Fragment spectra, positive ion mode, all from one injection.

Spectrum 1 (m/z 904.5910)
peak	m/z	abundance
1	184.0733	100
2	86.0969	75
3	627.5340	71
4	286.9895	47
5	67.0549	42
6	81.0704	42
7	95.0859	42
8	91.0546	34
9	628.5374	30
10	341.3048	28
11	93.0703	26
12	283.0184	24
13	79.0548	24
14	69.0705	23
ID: Tentative composition C47H87NO13P+. This scan alone may not settle the call. Confidence 0.77. tR 5.6 min.
Peak formulas, by exact mass: 627.5340 = C41H71O4+; 341.3048 = C21H41O3+; 184.0733 = C5H15NO4P+; 95.0859 = C7H11+; 93.0703 = C7H9+; 91.0546 = C7H7+; 81.0704 = C6H9+; 79.0548 = C6H7+; 69.0705 = C5H9+; 67.0549 = C5H7+

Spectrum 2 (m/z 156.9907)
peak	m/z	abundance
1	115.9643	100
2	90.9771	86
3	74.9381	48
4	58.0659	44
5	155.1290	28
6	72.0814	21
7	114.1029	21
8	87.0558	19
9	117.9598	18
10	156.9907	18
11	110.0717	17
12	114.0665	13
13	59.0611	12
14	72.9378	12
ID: Reads as inorganic or metal-containing ion. This scan alone may not settle the call. Confidence 0.78. tR 5.6 min.

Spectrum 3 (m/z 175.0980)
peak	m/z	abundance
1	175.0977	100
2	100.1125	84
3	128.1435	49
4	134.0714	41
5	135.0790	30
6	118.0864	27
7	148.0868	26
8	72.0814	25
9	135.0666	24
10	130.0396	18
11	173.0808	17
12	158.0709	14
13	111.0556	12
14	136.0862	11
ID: Ion formula C9H11N4+; adduct and structure open. This scan alone may not settle the call. tR 5.6 min.

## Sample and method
MS platform: Q Exactive
Method: C8 column, positive mode, Q Exactive
Run type: blank
Title: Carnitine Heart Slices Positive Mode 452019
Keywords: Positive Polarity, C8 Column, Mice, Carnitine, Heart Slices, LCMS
